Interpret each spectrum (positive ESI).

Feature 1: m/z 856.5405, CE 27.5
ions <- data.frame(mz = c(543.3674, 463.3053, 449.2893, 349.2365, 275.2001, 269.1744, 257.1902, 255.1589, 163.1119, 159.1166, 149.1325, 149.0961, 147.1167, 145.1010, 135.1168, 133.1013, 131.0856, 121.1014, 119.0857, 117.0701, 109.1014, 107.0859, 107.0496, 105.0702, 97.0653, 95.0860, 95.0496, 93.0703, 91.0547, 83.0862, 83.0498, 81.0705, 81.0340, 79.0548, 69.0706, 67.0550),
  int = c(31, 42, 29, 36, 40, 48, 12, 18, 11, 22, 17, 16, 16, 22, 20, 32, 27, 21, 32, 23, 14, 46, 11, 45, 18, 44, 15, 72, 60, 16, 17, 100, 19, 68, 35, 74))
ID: Low-mass fragments fit 163.1119 C11H15O+, 159.1166 C12H15+, 149.1325 C11H17+, 149.0961 C10H13O+, 147.1167 C11H15+, 145.1010 C11H13+, 135.1168 C10H15+, 133.1013 C10H13+, 131.0856 C10H11+, 121.1014 C9H13+, 119.0857 C9H11+, 117.0701 C9H9+, 109.1014 C8H13+, 107.0859 C8H11+, 107.0496 C7H7O+, 105.0702 C8H9+, 97.0653 C6H9O+, 95.0860 C7H11+, 95.0496 C6H7O+, 93.0703 C7H9+, 91.0547 C7H7+, 81.0340 C5H5O+.

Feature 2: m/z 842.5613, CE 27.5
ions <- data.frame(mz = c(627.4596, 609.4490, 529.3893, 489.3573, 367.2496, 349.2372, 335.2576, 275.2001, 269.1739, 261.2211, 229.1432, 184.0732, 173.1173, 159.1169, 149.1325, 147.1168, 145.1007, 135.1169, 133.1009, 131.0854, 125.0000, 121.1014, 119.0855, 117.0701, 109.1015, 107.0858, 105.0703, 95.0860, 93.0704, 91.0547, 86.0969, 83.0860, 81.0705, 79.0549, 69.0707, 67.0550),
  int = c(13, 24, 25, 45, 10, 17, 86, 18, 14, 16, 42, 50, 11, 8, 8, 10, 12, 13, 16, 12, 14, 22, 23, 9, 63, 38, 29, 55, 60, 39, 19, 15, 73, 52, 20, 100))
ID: Low-mass fragments fit 173.1173 C9H17O3+, 159.1169 C12H15+, 149.1325 C11H17+, 147.1168 C11H15+, 135.1169 C10H15+, 133.1009 C10H13+, 131.0854 C10H11+, 121.1014 C9H13+, 119.0855 C9H11+, 117.0701 C9H9+, 109.1015 C8H13+, 107.0858 C8H11+, 105.0703 C8H9+, 95.0860 C7H11+, 93.0704 C7H9+, 91.0547 C7H7+, 86.0969 C5H12N+, 83.0860 C6H11+.

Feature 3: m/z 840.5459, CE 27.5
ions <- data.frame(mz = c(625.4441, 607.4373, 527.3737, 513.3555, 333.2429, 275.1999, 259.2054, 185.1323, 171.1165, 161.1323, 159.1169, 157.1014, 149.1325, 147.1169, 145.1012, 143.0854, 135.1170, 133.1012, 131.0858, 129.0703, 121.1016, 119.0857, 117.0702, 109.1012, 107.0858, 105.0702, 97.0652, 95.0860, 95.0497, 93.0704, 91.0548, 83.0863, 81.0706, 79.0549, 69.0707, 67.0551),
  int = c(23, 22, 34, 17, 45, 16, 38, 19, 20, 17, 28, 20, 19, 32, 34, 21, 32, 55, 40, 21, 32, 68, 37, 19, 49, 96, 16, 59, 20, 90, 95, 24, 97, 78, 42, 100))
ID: Low-mass fragments fit 171.1165 C13H15+, 161.1323 C12H17+, 159.1169 C12H15+, 157.1014 C12H13+, 149.1325 C11H17+, 147.1169 C11H15+, 145.1012 C11H13+, 143.0854 C11H11+, 135.1170 C10H15+, 133.1012 C10H13+, 131.0858 C10H11+, 129.0703 C10H9+, 121.1016 C9H13+, 119.0857 C9H11+, 117.0702 C9H9+, 109.1012 C8H13+, 107.0858 C8H11+, 105.0702 C8H9+, 97.0652 C6H9O+, 95.0860 C7H11+, 91.0548 C7H7+.

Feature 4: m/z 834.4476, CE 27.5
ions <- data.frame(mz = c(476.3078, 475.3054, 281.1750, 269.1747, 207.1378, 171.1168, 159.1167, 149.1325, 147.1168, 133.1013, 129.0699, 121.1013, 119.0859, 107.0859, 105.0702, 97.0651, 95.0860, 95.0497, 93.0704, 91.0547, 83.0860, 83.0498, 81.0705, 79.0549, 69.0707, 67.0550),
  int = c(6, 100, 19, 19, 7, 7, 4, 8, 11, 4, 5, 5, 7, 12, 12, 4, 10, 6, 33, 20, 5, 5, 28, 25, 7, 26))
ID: Ion C40H68NO17+, likely [M+NH4]+ of C40H64O17; structure open. Estimated probability 0.81.
Peak assignments: 67.0550 C5H7+ | 69.0707 C5H9+ | 79.0549 C6H7+ | 81.0705 C6H9+ | 83.0498 C5H7O+ | 83.0860 C6H11+ | 91.0547 C7H7+ | 93.0704 C7H9+ | 95.0497 C6H7O+ | 95.0860 C7H11+ | 97.0651 C6H9O+ | 105.0702 C8H9+ | 107.0859 C8H11+ | 119.0859 C9H11+ | 121.1013 C9H13+ | 129.0699 C10H9+ | 133.1013 C10H13+ | 147.1168 C11H15+ | 149.1325 C11H17+ | 159.1167 C12H15+ | 171.1168 C13H15+ | 207.1378 C13H19O2+ | 269.1747 C15H25O4+ | 281.1750 C16H25O4+ | 475.3054 C28H43O6+

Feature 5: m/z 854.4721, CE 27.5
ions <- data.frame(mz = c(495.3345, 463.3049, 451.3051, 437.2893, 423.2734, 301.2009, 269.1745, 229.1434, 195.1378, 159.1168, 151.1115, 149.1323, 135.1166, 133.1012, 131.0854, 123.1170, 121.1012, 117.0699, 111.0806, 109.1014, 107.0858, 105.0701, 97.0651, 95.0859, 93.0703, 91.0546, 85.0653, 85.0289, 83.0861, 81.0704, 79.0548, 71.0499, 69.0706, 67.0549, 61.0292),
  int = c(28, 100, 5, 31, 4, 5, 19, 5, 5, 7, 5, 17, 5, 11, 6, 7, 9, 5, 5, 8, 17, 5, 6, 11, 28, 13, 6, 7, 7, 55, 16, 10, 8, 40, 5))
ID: Ion C40H72NO18+, likely [M+NH4]+ of C40H68O18; structure open. Estimated probability 0.77.
Peak assignments: 61.0292 C2H5O2+ | 67.0549 C5H7+ | 69.0706 C5H9+ | 71.0499 C4H7O+ | 79.0548 C6H7+ | 81.0704 C6H9+ | 83.0861 C6H11+ | 85.0289 C4H5O2+ | 85.0653 C5H9O+ | 91.0546 C7H7+ | 93.0703 C7H9+ | 95.0859 C7H11+ | 97.0651 C6H9O+ | 105.0701 C8H9+ | 107.0858 C8H11+ | 109.1014 C8H13+ | 111.0806 C7H11O+ | 117.0699 C9H9+ | 121.1012 C9H13+ | 123.1170 C9H15+ | 131.0854 C10H11+ | 133.1012 C10H13+ | 135.1166 C10H15+ | 149.1323 C11H17+ | 151.1115 C10H15O+ | 159.1168 C12H15+ | 195.1378 C12H19O2+ | 229.1434 C12H21O4+ | 269.1745 C15H25O4+ | 301.2009 C16H29O5+ | 423.2734 C24H39O6+ | 437.2893 C25H41O6+ | 451.3051 C26H43O6+ | 463.3049 C27H43O6+

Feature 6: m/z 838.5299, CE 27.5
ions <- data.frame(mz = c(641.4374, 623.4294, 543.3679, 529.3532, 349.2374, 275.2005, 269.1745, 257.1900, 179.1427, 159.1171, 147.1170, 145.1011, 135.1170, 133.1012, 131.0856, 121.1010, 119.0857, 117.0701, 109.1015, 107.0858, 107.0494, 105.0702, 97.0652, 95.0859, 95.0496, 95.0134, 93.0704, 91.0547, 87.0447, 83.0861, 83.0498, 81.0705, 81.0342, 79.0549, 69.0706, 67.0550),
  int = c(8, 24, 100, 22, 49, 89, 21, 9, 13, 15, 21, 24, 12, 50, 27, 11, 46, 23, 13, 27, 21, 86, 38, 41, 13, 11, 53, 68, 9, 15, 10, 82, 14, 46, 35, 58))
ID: Ion formula probably C45H76NO13+. Estimated probability 0.51.
Peak assignments: 67.0550 C5H7+ | 69.0706 C5H9+ | 79.0549 C6H7+ | 81.0342 C5H5O+ | 81.0705 C6H9+ | 83.0498 C5H7O+ | 83.0861 C6H11+ | 87.0447 C4H7O2+ | 91.0547 C7H7+ | 93.0704 C7H9+ | 95.0134 C5H3O2+ | 95.0496 C6H7O+ | 95.0859 C7H11+ | 97.0652 C6H9O+ | 105.0702 C8H9+ | 107.0494 C7H7O+ | 107.0858 C8H11+ | 109.1015 C8H13+ | 117.0701 C9H9+ | 119.0857 C9H11+ | 121.1010 C9H13+ | 131.0856 C10H11+ | 133.1012 C10H13+ | 135.1170 C10H15+ | 145.1011 C11H13+ | 147.1170 C11H15+ | 159.1171 C12H15+ | 179.1427 C12H19O+ | 257.1900 C18H25O+ | 269.1745 C15H25O4+ | 275.2005 C18H27O2+ | 349.2374 C21H33O4+ | 529.3532 C32H49O6+ | 543.3679 C33H51O6+

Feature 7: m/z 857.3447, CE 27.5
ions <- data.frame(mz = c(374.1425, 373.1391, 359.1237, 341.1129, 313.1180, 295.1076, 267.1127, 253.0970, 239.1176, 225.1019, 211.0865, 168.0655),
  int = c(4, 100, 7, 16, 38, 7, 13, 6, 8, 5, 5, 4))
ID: Ion formula probably C41H53N4O16+. Estimated probability 0.67.
Peak assignments: 168.0655 C8H10NO3+ | 211.0865 C13H11N2O+ | 225.1019 C14H13N2O+ | 239.1176 C15H15N2O+ | 253.0970 C15H13N2O2+ | 267.1127 C16H15N2O2+ | 295.1076 C17H15N2O3+ | 313.1180 C17H17N2O4+ | 341.1129 C18H17N2O5+ | 359.1237 C18H19N2O6+ | 373.1391 C19H21N2O6+

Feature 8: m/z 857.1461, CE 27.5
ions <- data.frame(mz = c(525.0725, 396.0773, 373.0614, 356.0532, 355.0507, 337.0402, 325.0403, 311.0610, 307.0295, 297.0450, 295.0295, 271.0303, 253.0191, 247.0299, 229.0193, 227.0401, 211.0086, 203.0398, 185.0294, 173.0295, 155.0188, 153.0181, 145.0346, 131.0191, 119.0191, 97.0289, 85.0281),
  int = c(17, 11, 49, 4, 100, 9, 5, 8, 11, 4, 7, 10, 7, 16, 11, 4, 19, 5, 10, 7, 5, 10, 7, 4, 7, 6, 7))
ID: Low-mass fragments fit 97.0289 C5H5O2+, 85.0281 C4H5O2+.

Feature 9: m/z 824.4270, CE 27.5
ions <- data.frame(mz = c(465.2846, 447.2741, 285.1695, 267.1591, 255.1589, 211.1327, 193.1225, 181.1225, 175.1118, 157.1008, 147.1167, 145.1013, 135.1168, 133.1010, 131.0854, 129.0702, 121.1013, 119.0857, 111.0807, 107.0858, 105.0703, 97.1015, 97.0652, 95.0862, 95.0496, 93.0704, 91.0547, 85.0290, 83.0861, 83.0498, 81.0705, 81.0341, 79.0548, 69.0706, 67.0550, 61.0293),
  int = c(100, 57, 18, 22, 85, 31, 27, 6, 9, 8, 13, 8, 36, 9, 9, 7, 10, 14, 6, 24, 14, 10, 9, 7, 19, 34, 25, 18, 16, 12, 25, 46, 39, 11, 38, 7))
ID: Ion C38H66NO18+, likely [M+NH4]+ of C38H62O18; structure open. Estimated probability 0.86.
Peak assignments: 61.0293 C2H5O2+ | 67.0550 C5H7+ | 69.0706 C5H9+ | 79.0548 C6H7+ | 81.0341 C5H5O+ | 81.0705 C6H9+ | 83.0498 C5H7O+ | 83.0861 C6H11+ | 85.0290 C4H5O2+ | 91.0547 C7H7+ | 93.0704 C7H9+ | 95.0496 C6H7O+ | 95.0862 C7H11+ | 97.0652 C6H9O+ | 97.1015 C7H13+ | 105.0703 C8H9+ | 107.0858 C8H11+ | 111.0807 C7H11O+ | 119.0857 C9H11+ | 121.1013 C9H13+ | 129.0702 C10H9+ | 131.0854 C10H11+ | 133.1010 C10H13+ | 135.1168 C10H15+ | 145.1013 C11H13+ | 147.1167 C11H15+ | 157.1008 C12H13+ | 175.1118 C12H15O+ | 181.1225 C11H17O2+ | 193.1225 C12H17O2+ | 211.1327 C12H19O3+ | 255.1589 C14H23O4+ | 267.1591 C15H23O4+ | 285.1695 C15H25O5+ | 447.2741 C26H39O6+ | 465.2846 C26H41O7+

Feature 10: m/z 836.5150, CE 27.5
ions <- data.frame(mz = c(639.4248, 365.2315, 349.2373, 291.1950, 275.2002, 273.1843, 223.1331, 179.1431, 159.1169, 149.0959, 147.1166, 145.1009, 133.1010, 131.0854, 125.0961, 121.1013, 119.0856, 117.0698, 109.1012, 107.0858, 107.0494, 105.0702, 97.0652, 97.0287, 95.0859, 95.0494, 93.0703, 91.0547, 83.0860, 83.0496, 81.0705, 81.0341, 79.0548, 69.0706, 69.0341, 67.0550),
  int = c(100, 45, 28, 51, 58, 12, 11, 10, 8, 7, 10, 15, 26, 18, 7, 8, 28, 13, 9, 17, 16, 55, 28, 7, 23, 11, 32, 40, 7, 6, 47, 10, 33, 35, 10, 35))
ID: Ion C45H74NO13+, likely [M+NH4]+ of C45H70O13; structure open. Estimated probability 0.87.
Peak assignments: 67.0550 C5H7+ | 69.0341 C4H5O+ | 69.0706 C5H9+ | 79.0548 C6H7+ | 81.0341 C5H5O+ | 81.0705 C6H9+ | 83.0496 C5H7O+ | 83.0860 C6H11+ | 91.0547 C7H7+ | 93.0703 C7H9+ | 95.0494 C6H7O+ | 95.0859 C7H11+ | 97.0287 C5H5O2+ | 97.0652 C6H9O+ | 105.0702 C8H9+ | 107.0494 C7H7O+ | 107.0858 C8H11+ | 109.1012 C8H13+ | 117.0698 C9H9+ | 119.0856 C9H11+ | 121.1013 C9H13+ | 125.0961 C8H13O+ | 131.0854 C10H11+ | 133.1010 C10H13+ | 145.1009 C11H13+ | 147.1166 C11H15+ | 149.0959 C10H13O+ | 159.1169 C12H15+ | 179.1431 C12H19O+ | 223.1331 C13H19O3+ | 273.1843 C18H25O2+ | 275.2002 C18H27O2+ | 291.1950 C18H27O3+ | 349.2373 C21H33O4+ | 365.2315 C21H33O5+ | 639.4248 C39H59O7+

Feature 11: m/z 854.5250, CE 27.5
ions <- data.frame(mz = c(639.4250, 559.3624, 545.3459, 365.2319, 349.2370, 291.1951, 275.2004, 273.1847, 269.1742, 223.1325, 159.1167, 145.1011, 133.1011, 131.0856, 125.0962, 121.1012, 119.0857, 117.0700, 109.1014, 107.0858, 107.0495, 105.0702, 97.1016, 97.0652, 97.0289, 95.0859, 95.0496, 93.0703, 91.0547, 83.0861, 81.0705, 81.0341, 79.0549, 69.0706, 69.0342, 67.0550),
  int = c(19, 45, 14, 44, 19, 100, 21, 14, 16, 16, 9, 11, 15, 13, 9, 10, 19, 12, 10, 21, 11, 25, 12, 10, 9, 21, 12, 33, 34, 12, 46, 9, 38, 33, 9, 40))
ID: Low-mass fragments fit 159.1167 C12H15+, 145.1011 C11H13+, 133.1011 C10H13+, 131.0856 C10H11+, 125.0962 C8H13O+, 121.1012 C9H13+, 119.0857 C9H11+, 117.0700 C9H9+, 109.1014 C8H13+, 107.0858 C8H11+, 107.0495 C7H7O+, 105.0702 C8H9+, 97.1016 C7H13+, 97.0652 C6H9O+, 97.0289 C5H5O2+, 95.0859 C7H11+, 95.0496 C6H7O+, 93.0703 C7H9+, 91.0547 C7H7+.

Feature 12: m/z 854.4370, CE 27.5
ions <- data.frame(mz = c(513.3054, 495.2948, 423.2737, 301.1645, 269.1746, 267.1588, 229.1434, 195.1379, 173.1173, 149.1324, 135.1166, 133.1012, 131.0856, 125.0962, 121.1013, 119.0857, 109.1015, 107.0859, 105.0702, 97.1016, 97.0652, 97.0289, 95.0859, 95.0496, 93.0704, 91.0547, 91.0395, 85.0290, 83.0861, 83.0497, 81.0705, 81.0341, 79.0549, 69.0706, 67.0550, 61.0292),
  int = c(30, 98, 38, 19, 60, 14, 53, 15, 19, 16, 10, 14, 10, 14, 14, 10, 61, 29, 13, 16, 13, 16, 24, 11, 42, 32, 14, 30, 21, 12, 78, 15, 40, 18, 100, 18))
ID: Low-mass fragments fit 173.1173 C9H17O3+, 149.1324 C11H17+, 135.1166 C10H15+, 133.1012 C10H13+, 131.0856 C10H11+, 125.0962 C8H13O+, 121.1013 C9H13+, 119.0857 C9H11+, 109.1015 C8H13+, 107.0859 C8H11+, 105.0702 C8H9+, 97.1016 C7H13+, 97.0652 C6H9O+, 97.0289 C5H5O2+, 95.0859 C7H11+, 95.0496 C6H7O+, 93.0704 C7H9+, 91.0547 C7H7+, 91.0395 C3H7O3+.

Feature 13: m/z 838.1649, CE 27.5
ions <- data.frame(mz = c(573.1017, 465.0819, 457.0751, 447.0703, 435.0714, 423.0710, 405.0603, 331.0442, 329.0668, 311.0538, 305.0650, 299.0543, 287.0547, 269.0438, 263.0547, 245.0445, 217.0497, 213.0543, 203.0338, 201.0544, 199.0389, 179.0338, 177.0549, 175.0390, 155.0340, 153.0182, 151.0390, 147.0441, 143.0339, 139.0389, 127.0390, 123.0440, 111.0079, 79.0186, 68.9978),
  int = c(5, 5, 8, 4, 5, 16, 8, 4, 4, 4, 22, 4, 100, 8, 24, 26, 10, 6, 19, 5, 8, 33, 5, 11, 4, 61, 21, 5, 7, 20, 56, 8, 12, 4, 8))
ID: Low-mass fragments fit 143.0339 C6H7O4+, 139.0389 C7H7O3+, 127.0390 C6H7O3+, 123.0440 C7H7O2+, 111.0079 C5H3O3+.

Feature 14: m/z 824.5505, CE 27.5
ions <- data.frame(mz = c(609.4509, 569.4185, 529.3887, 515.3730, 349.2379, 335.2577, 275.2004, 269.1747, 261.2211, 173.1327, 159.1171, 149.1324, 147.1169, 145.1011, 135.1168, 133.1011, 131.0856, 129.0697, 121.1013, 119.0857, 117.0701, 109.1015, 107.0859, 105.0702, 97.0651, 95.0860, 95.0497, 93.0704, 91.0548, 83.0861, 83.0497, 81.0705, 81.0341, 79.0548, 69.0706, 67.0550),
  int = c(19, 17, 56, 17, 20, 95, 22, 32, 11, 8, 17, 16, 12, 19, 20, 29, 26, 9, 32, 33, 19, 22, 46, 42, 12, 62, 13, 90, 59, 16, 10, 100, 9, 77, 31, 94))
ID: Low-mass fragments fit 173.1327 C13H17+, 159.1171 C12H15+, 149.1324 C11H17+, 147.1169 C11H15+, 145.1011 C11H13+, 135.1168 C10H15+, 133.1011 C10H13+, 131.0856 C10H11+, 129.0697 C10H9+, 121.1013 C9H13+, 119.0857 C9H11+, 117.0701 C9H9+, 109.1015 C8H13+, 107.0859 C8H11+, 105.0702 C8H9+, 97.0651 C6H9O+, 95.0860 C7H11+, 95.0497 C6H7O+, 93.0704 C7H9+, 91.0548 C7H7+.

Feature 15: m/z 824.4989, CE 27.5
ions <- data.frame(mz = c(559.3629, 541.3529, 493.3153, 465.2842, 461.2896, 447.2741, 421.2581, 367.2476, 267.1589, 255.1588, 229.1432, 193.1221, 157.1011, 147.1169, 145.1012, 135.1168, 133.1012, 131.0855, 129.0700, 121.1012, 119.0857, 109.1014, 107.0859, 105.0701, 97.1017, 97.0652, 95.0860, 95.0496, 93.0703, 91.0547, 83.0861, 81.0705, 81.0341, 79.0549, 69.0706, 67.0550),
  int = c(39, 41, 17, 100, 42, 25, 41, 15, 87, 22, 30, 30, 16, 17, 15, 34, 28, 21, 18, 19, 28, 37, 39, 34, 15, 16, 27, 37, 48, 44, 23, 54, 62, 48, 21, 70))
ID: Low-mass fragments fit 157.1011 C12H13+, 147.1169 C11H15+, 145.1012 C11H13+, 135.1168 C10H15+, 133.1012 C10H13+, 131.0855 C10H11+, 129.0700 C10H9+, 121.1012 C9H13+, 119.0857 C9H11+, 109.1014 C8H13+, 107.0859 C8H11+, 105.0701 C8H9+, 97.1017 C7H13+, 97.0652 C6H9O+, 95.0860 C7H11+, 95.0496 C6H7O+, 93.0703 C7H9+, 91.0547 C7H7+.

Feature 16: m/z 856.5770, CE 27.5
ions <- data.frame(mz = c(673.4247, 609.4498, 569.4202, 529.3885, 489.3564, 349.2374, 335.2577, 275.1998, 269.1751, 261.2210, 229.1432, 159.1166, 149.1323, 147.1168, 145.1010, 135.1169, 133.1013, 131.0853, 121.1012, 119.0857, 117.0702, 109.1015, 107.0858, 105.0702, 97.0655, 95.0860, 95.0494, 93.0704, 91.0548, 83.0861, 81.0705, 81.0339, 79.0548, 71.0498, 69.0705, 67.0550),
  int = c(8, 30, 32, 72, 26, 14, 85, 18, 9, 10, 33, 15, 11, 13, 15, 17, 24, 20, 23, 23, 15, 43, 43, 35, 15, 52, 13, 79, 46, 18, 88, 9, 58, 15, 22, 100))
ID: Low-mass fragments fit 159.1166 C12H15+, 149.1323 C11H17+, 147.1168 C11H15+, 145.1010 C11H13+, 135.1169 C10H15+, 133.1013 C10H13+, 131.0853 C10H11+, 121.1012 C9H13+, 119.0857 C9H11+, 117.0702 C9H9+, 109.1015 C8H13+, 107.0858 C8H11+, 105.0702 C8H9+, 95.0860 C7H11+, 95.0494 C6H7O+, 93.0704 C7H9+, 81.0339 C5H5O+.

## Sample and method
Species named by the depositors: Morella rubra
Acquired on: Q Exactive
Project: Reference metabolome of Morella rubra, several tissues, redundant spectra removed
